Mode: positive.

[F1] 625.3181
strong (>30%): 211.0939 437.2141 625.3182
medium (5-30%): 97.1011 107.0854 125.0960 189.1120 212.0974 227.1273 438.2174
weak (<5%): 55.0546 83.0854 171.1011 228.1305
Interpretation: Ion formula probably C30H50NaO12+. It comes off at 288 s.
Peak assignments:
  55.0546 C4H7+
  83.0854 C6H11+
  97.1011 C7H13+
  107.0854 C8H11+
  171.1011 C9H15O3+
  189.1120 C9H17O4+
  211.0939 C9H16NaO4+
  227.1273 C12H19O4+
  625.3182 C30H50NaO12+ precursor

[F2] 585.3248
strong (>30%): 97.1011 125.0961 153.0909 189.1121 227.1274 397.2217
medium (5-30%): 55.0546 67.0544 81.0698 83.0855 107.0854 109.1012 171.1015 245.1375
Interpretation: Ion formula probably C30H49O11+. It comes off at 288 s.
Peak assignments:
  55.0546 C4H7+
  67.0544 C5H7+
  81.0698 C6H9+
  83.0855 C6H11+
  97.1011 C7H13+
  107.0854 C8H11+
  109.1012 C8H13+
  153.0909 C9H13O2+
  171.1015 C9H15O3+
  189.1121 C9H17O4+
  227.1274 C12H19O4+
  245.1375 C12H21O5+
  397.2217 C21H33O7+

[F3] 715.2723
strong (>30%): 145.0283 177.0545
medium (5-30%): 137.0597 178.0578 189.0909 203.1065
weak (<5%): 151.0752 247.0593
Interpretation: Ion formula probably C40H43O12+. Class: Dibenzylbutane lignans. (p = 0.88). It comes off at 288 s.
Peak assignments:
  137.0597 C8H9O2+
  145.0283 C9H5O2+
  151.0752 C9H11O2+
  177.0545 C10H9O3+
  189.0909 C12H13O2+
  203.1065 C13H15O2+
  247.0593 C13H11O5+

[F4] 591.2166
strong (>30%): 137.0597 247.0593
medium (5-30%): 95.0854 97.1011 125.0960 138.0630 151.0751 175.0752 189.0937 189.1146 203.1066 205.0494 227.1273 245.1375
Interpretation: Small ions: 97.1011 C7H13+, 95.0854 C7H11+. Formula: undetermined. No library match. It comes off at 289 s.

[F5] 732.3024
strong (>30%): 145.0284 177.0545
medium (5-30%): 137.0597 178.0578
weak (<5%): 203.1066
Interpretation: [M+NH4]+ of C40H42O12; best candidate, uncertain: COc1cc(C=CC(=O)OCC(Cc2ccc(O)c(OC)c2)C(COC(=O)C=Cc2ccc(O)c(OC)c2)Cc2ccc(O)c(OC)c2)ccc1O. Class: Dibenzylbutane lignans. (p = 0.64). It comes off at 289 s.
Candidates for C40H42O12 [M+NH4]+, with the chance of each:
  COc1cc(C=CC(=O)OCC(Cc2ccc(O)c(OC)c2)C(COC(=O)C=Cc2ccc(O)c(OC)c2)Cc2ccc(O)c(OC)c2)ccc1O, p=0.64
  COc1ccc(C=CC(=O)OCC(Cc2ccc(O)c(OC)c2)C(COC(=O)C=Cc2ccc(O)c(OC)c2)Cc2ccc(O)c(OC)c2)cc1O, p=0.07
  other, p=0.29
Peak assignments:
  137.0597 C8H9O2+
  145.0284 C9H5O2+
  177.0545 C10H9O3+
  203.1066 C13H15O2+

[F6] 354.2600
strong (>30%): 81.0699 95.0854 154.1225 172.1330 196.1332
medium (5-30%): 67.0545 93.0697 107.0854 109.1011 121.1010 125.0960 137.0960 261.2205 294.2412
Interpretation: Likely formula C20H35NO4 ([M+H]+, ion C20H36NO4+). (p = 0.75). It comes off at 290 s.
Peak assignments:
  67.0545 C5H7+
  81.0699 C6H9+
  93.0697 C7H9+
  95.0854 C7H11+
  107.0854 C8H11+
  109.1011 C8H13+
  121.1010 C9H13+
  137.0960 C9H13O+
  154.1225 C9H16NO+
  172.1330 C9H18NO2+
  196.1332 C11H18NO2+
  261.2205 C18H29O+ (C2H7NO3 lost)
  294.2412 C18H32NO2+ (C2H4O2 lost)

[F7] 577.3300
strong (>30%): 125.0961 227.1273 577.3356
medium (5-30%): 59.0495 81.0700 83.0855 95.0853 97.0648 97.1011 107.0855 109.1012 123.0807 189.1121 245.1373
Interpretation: Small ions: 109.1012 C8H13+, 107.0855 C8H11+, 97.1011 C7H13+, 95.0853 C7H11+, 83.0855 C6H11+, 81.0700 C6H9+, 59.0495 C3H7O+. Candidate ion formulas, none certain: C32H50O7P+, score 0.14. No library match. It comes off at 290 s.

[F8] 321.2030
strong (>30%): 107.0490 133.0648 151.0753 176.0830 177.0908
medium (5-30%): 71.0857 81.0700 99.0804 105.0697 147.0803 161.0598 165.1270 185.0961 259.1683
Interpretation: Ion formula probably C19H29O4+. The call may need more than this one scan. (p = 0.71). It comes off at 290 s.
Peak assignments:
  71.0857 C5H11+
  81.0700 C6H9+
  99.0804 C6H11O+
  105.0697 C8H9+
  107.0490 C7H7O+
  133.0648 C9H9O+
  147.0803 C10H11O+
  151.0753 C9H11O2+
  161.0598 C10H9O2+
  165.1270 C11H17O+
  177.0908 C11H13O2+
  259.1683 C17H23O2+ (C2H6O2 lost)

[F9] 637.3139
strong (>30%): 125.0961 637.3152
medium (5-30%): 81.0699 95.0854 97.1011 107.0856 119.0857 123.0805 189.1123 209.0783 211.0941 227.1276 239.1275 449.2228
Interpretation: Small ions: 119.0857 C9H11+, 107.0856 C8H11+, 97.1011 C7H13+, 95.0854 C7H11+, 81.0699 C6H9+. Formula: undetermined. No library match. It comes off at 291 s.

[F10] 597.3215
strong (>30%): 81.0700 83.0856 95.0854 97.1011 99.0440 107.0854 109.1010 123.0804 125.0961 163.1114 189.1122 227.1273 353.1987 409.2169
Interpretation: Ion formula probably C29H50NaO11+. A better scan would help confirm this. (p = 0.62). It comes off at 291 s.
Peak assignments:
  81.0700 C6H9+
  83.0856 C6H11+
  95.0854 C7H11+
  97.1011 C7H13+
  99.0440 C5H7O2+
  107.0854 C8H11+
  109.1010 C8H13+
  163.1114 C11H15O+
  189.1122 C9H17O4+
  227.1273 C12H19O4+
  409.2169 C20H34NaO7+

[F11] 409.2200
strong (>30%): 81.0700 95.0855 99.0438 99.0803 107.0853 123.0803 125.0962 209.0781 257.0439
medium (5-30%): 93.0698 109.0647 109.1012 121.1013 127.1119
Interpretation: Small ions: 121.1013 C9H13+, 109.1012 C8H13+, 107.0853 C8H11+, 95.0855 C7H11+, 93.0698 C7H9+, 81.0700 C6H9+. Formula: undetermined. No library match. It comes off at 291 s.

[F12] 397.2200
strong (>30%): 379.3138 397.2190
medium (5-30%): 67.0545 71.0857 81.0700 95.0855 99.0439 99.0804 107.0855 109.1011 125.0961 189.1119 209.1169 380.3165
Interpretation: Ion formula probably C21H33O7+. May be an in-source fragment. (p = 0.56). It comes off at 292 s.
Peak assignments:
  67.0545 C5H7+
  71.0857 C5H11+
  81.0700 C6H9+
  95.0855 C7H11+
  99.0439 C5H7O2+
  99.0804 C6H11O+
  107.0855 C8H11+
  109.1011 C8H13+
  189.1119 C9H17O4+
  209.1169 C12H17O3+
  397.2190 C21H33O7+ precursor

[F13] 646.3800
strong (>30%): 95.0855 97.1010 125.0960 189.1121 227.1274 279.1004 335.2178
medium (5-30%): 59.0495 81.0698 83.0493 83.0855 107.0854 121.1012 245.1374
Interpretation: Small ions: 121.1012 C9H13+, 107.0854 C8H11+, 97.1010 C7H13+, 95.0855 C7H11+, 83.0855 C6H11+, 81.0698 C6H9+, 59.0495 C3H7O+. Formula: undetermined. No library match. It comes off at 292 s.

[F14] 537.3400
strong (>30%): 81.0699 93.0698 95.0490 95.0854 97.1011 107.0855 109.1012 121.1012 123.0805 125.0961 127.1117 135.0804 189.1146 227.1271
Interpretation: Ion formula probably C30H49O8+. A better scan would help confirm this. (p = 0.78). It comes off at 292 s.
Peak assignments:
  81.0699 C6H9+
  93.0698 C7H9+
  95.0490 C6H7O+
  95.0854 C7H11+
  97.1011 C7H13+
  107.0855 C8H11+
  109.1012 C8H13+
  121.1012 C9H13+
  127.1117 C8H15O+
  135.0804 C9H11O+
  227.1271 C12H19O4+

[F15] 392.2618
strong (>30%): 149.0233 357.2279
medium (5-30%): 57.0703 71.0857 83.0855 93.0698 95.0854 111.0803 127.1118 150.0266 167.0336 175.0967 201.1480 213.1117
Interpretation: Ion formula probably C19H38NO7+. It comes off at 292 s.
Peak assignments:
  57.0703 C4H9+
  71.0857 C5H11+
  83.0855 C6H11+
  93.0698 C7H9+
  95.0854 C7H11+
  111.0803 C7H11O+
  127.1118 C8H15O+
  149.0233 C8H5O3+
  167.0336 C8H7O4+
  175.0967 C8H15O4+
  201.1480 C11H21O3+
  213.1117 C11H17O4+
  357.2279 C19H33O6+ (H2O + NH3 lost)

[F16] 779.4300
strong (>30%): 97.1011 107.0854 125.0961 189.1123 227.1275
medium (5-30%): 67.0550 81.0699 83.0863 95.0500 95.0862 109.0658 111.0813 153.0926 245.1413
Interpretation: Small ions: 111.0813 C7H11O+, 109.0658 C7H9O+, 107.0854 C8H11+, 97.1011 C7H13+, 95.0862 C7H11+, 95.0500 C6H7O+, 83.0863 C6H11+, 81.0699 C6H9+, 67.0550 C5H7+. Formula: undetermined. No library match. It comes off at 292 s.

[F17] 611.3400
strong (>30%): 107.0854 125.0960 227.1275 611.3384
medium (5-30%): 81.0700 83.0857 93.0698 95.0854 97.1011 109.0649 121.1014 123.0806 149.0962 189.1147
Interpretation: Likely formula C30H52O11 ([M+Na]+, ion C30H52NaO11+). Another ion of the same compound would help confirm this. (p = 0.72). It comes off at 293 s.
Peak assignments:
  81.0700 C6H9+
  83.0857 C6H11+
  93.0698 C7H9+
  95.0854 C7H11+
  97.1011 C7H13+
  107.0854 C8H11+
  109.0649 C7H9O+
  121.1014 C9H13+
  149.0962 C10H13O+
  227.1275 C12H19O4+
  611.3384 C30H52NaO11+ precursor

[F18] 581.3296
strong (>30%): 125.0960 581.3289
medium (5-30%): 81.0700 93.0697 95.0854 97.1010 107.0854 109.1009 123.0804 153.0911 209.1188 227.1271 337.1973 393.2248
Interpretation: Small ions: 109.1009 C8H13+, 107.0854 C8H11+, 97.1010 C7H13+, 95.0854 C7H11+, 93.0697 C7H9+, 81.0700 C6H9+. Formula: undetermined. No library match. It comes off at 293 s.

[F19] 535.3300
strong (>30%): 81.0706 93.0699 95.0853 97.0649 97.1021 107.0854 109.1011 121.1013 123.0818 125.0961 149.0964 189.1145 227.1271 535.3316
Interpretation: Small ions: 121.1013 C9H13+, 109.1011 C8H13+, 107.0854 C8H11+, 97.1021 C7H13+, 95.0853 C7H11+, 93.0699 C7H9+, 81.0706 C6H9+. Formula: undetermined. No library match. It comes off at 293 s.

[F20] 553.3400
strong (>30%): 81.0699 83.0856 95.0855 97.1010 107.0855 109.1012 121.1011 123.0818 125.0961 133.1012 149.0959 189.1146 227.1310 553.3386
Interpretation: Small ions: 133.1012 C10H13+, 121.1011 C9H13+, 109.1012 C8H13+, 107.0855 C8H11+, 97.1010 C7H13+, 95.0855 C7H11+, 83.0856 C6H11+, 81.0699 C6H9+. Formula: undetermined. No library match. It comes off at 293 s.

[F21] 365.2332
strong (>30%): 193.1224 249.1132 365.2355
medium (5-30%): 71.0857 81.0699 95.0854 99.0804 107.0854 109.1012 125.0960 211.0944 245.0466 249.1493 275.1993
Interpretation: Small ions: 109.1012 C8H13+, 107.0854 C8H11+, 95.0854 C7H11+, 81.0699 C6H9+, 71.0857 C5H11+. Candidate ion formulas, none certain: C21H33O5+, score 0.34; C22H29N4O+, score 0.10. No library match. It comes off at 293 s.

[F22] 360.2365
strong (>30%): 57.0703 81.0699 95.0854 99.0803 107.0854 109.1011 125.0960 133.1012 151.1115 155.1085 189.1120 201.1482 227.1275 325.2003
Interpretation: Ion formula C18H34NO6+; adduct and structure open. A better scan would help confirm this. (p = 0.93). It comes off at 294 s.
Peak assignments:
  57.0703 C4H9+
  81.0699 C6H9+
  95.0854 C7H11+
  99.0803 C6H11O+
  107.0854 C8H11+
  109.1011 C8H13+
  133.1012 C10H13+
  151.1115 C10H15O+
  189.1120 C9H17O4+
  201.1482 C11H21O3+
  227.1275 C12H19O4+
  325.2003 C18H29O5+ (H2O + NH3 lost)

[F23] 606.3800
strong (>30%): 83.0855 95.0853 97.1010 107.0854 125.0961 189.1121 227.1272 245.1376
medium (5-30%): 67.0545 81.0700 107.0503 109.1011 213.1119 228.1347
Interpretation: Small ions: 109.1011 C8H13+, 107.0854 C8H11+, 107.0503 C7H7O+, 97.1010 C7H13+, 95.0853 C7H11+, 83.0855 C6H11+, 81.0700 C6H9+, 67.0545 C5H7+. Candidate ion formulas, none certain: C37H52NO6+, score 0.09. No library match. It comes off at 294 s.

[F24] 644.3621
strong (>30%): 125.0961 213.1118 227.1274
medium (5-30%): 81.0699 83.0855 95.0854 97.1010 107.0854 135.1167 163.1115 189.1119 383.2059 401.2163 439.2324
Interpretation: Small ions: 135.1167 C10H15+, 107.0854 C8H11+, 97.1010 C7H13+, 95.0854 C7H11+, 83.0855 C6H11+, 81.0699 C6H9+. Candidate ion formulas, none certain: C32H54NO12+, score 0.17. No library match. It comes off at 294 s.

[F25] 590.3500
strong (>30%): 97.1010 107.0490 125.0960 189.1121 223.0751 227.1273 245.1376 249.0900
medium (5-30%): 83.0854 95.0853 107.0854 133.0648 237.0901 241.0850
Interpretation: Ion formula probably C29H52NO11+. A better scan would help confirm this. (p = 0.52). It comes off at 295 s.
Peak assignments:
  83.0854 C6H11+
  95.0853 C7H11+
  97.1010 C7H13+
  107.0490 C7H7O+
  107.0854 C8H11+
  133.0648 C9H9O+
  189.1121 C9H17O4+
  223.0751 C15H11O2+
  227.1273 C12H19O4+
  237.0901 C16H13O2+
  241.0850 C15H13O3+
  245.1376 C12H21O5+
  249.0900 C17H13O2+

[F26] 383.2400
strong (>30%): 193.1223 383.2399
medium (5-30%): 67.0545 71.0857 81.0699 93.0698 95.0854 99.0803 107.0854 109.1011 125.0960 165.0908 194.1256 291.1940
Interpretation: Likely formula C21H34O6 ([M+H]+, ion C21H35O6+). A better scan would help confirm this. (p = 0.71). It comes off at 295 s.
Peak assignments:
  67.0545 C5H7+
  71.0857 C5H11+
  81.0699 C6H9+
  93.0698 C7H9+
  95.0854 C7H11+
  99.0803 C6H11O+
  107.0854 C8H11+
  109.1011 C8H13+
  165.0908 C10H13O2+
  193.1223 C12H17O2+
  291.1940 C18H27O3+ (C3H8O3 lost)
  383.2399 C21H35O6+ precursor

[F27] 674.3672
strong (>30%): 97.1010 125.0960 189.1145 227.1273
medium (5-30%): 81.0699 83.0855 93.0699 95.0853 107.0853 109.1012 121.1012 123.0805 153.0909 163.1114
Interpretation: Small ions: 121.1012 C9H13+, 109.1012 C8H13+, 107.0853 C8H11+, 97.1010 C7H13+, 95.0853 C7H11+, 93.0699 C7H9+, 83.0855 C6H11+, 81.0699 C6H9+. Formula: undetermined. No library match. It comes off at 295 s.

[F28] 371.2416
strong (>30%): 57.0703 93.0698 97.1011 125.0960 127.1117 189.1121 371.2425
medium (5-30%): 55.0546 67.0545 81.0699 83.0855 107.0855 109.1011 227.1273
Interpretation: Ion formula probably C20H35O6+. (p = 0.88). It comes off at 295 s.
Peak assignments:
  55.0546 C4H7+
  57.0703 C4H9+
  67.0545 C5H7+
  81.0699 C6H9+
  83.0855 C6H11+
  93.0698 C7H9+
  97.1011 C7H13+
  107.0855 C8H11+
  109.1011 C8H13+
  127.1117 C8H15O+
  189.1121 C9H17O4+
  227.1273 C12H19O4+
  371.2425 C20H35O6+ precursor

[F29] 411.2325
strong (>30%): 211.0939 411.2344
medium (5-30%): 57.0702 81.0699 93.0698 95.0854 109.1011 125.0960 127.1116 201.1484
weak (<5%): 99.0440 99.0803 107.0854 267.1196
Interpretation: Ion formula probably C20H36NaO7+. It comes off at 295 s.
Peak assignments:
  57.0702 C4H9+
  81.0699 C6H9+
  93.0698 C7H9+
  95.0854 C7H11+
  99.0440 C5H7O2+
  99.0803 C6H11O+
  107.0854 C8H11+
  109.1011 C8H13+
  127.1116 C8H15O+
  201.1484 C11H21O3+
  211.0939 C9H16NaO4+
  267.1196 C12H20NaO5+
  411.2344 C20H36NaO7+ precursor

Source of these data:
Organism: Homo sapiens
Mass spectrometer: Q Exactive
Preparation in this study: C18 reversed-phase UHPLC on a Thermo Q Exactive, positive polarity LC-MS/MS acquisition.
Method: C18 RP-UHPLC, positive mode, Q Exactive
Material: feces
Study: ONR HumanStudy
Keywords: Sleep
Accession: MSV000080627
